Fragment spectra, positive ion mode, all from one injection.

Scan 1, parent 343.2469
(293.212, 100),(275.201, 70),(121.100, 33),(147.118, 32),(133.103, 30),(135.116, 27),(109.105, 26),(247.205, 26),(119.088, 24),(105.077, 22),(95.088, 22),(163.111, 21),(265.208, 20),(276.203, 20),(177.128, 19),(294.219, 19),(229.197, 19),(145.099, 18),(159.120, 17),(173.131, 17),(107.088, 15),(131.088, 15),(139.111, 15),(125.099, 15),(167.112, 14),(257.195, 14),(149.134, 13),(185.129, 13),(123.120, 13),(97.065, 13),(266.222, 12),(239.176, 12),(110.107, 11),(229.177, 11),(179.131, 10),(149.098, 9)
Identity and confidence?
Ion formula probably C19H35O5+. (p = 0.54). It comes off at 4.9 min.
Peak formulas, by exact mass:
- 97.065 = C6H9O+
- 121.100 = C9H13+
- 135.116 = C10H15+
- 139.111 = C9H15O+
- 147.118 = C11H15+
- 163.111 = C11H15O+
- 173.131 = C13H17+
- 177.128 = C12H17O+
- 229.177 = C13H25O3+
- 229.197 = C17H25+
- 247.205 = C17H27O+ loss of C2H8O4
- 275.201 = C18H27O2+ loss of CH8O3
- 293.212 = C18H29O3+ loss of CH6O2

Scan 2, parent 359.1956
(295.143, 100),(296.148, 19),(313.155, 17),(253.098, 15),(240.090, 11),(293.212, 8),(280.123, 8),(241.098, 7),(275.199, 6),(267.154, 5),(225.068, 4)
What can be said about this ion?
Likely formula C20H26N2O4 ([M+H]+, ion C20H27N2O4+). (p = 0.80). It comes off at 5.0 min.
Chance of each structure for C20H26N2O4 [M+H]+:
- Terreusinone A, COC(c1cc2c([nH]1)C(=O)c1cc(C(OC)C(C)C)[nH]c1C2=O)C(C)C 40%
- none of these 60%
Peak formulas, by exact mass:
- 241.098 = C14H13N2O2+
- 275.199 = C18H27O2+ loss of C2N2O2
- 295.143 = C18H19N2O2+ loss of C2H8O2
- 313.155 = C18H21N2O3+ loss of C2H6O

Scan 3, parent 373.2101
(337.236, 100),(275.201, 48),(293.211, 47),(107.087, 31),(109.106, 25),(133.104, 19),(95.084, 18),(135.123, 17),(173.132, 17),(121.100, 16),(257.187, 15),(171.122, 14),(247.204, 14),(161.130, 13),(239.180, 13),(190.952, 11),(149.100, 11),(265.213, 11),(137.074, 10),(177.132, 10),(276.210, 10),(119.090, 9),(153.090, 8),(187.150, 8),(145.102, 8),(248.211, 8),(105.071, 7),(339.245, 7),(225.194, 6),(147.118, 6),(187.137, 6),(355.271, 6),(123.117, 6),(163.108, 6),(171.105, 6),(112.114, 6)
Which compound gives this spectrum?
Precursor loses HCl to 337.236. Small ions: 123.117 C9H15+, 107.087 C8H11+. No confident formula. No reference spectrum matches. It comes off at 5.2 min.

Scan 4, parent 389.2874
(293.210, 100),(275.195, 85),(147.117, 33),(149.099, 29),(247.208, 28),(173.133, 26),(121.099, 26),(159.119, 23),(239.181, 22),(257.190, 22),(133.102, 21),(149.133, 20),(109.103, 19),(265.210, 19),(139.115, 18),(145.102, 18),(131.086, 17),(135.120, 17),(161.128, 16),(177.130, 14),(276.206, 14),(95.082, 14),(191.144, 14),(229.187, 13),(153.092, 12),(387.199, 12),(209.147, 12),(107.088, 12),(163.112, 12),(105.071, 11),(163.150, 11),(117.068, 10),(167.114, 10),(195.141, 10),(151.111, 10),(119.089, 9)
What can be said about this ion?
Small ions: 173.133 C13H17+, 149.133 C11H17+, 147.117 C11H15+, 145.102 C11H13+, 131.086 C10H11+. No confident formula. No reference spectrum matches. It comes off at 5.9 min.

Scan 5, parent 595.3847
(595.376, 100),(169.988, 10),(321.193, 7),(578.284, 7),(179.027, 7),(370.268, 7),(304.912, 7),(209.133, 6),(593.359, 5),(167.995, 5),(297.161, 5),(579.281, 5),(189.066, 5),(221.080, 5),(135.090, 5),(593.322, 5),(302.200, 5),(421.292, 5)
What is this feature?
The ion is C31H56NaO9+. Another ion of the same compound would help confirm this. It comes off at 6.5 min.

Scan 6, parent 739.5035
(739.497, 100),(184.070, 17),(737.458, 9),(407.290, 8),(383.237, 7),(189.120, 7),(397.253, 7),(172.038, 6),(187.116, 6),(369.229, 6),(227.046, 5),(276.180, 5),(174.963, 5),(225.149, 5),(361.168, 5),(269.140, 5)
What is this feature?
Ion formula probably C39H74NNaO8P+. What was isolated is the M+1 isotope of that ion. (p = 0.74). It comes off at 6.6 min.

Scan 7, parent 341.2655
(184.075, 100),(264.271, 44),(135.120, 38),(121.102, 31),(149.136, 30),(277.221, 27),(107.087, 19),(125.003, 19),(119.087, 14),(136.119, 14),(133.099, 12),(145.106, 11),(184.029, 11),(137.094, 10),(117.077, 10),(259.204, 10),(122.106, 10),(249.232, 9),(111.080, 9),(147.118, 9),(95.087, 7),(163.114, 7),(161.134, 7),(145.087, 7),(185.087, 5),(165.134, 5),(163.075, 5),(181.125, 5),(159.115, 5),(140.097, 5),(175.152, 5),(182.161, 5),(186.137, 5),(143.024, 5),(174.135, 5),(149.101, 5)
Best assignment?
Small ions: 121.102 C9H13+, 107.087 C8H11+. No confident formula. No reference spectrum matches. It comes off at 7.0 min.

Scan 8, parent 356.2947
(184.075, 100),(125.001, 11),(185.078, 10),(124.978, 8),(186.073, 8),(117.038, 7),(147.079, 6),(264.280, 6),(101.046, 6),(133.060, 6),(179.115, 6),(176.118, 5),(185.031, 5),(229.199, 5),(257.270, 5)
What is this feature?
Ranked ion formulas (unconfirmed): C24H38NO+ (42% of fragment height); C21H42NOS+ (53% of fragment height). Top candidate: [M+H]+ of C24H37NO. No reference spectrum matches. It comes off at 7.3 min.

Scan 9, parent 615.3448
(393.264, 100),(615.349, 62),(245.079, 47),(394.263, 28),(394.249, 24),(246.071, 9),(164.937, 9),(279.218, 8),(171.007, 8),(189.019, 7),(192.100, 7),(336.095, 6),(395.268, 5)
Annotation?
Ranked ion formulas (unconfirmed): C35H52O7P+ (94% of fragment height). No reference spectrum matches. It comes off at 7.4 min.

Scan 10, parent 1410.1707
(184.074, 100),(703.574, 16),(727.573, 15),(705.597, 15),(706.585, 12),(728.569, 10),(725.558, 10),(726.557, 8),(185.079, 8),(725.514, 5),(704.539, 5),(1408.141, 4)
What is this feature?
Probably SM 34:0;O2, C39H81N2O6P, as [2M+H]+. Another ion of the same compound would help confirm this. (p = 0.84). It comes off at 7.4 min.

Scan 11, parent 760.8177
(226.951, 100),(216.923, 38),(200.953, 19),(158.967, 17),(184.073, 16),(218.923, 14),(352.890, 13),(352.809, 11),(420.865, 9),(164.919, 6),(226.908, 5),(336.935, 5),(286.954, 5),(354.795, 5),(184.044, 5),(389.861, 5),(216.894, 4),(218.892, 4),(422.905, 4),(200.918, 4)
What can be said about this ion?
Reads as salt cluster ion (C10H10O20ClNa12+). (p = 0.53). It comes off at 9.0 min.

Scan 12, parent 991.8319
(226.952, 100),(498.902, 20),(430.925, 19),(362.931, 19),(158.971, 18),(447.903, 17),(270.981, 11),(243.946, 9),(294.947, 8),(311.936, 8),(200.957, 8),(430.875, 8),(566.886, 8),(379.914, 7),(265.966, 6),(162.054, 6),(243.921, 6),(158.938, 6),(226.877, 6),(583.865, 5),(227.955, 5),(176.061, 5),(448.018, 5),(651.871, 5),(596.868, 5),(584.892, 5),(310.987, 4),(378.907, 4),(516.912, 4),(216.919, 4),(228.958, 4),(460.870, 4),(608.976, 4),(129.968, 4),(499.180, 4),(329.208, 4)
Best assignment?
Ion formula probably C63H111N2O6+. Another ion of the same compound would help confirm this. Much of the strong signal is not assigned to this ion. It comes off at 12.0 min.

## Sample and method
Source given for the study: animalia
Acquired on: maXis
Preparation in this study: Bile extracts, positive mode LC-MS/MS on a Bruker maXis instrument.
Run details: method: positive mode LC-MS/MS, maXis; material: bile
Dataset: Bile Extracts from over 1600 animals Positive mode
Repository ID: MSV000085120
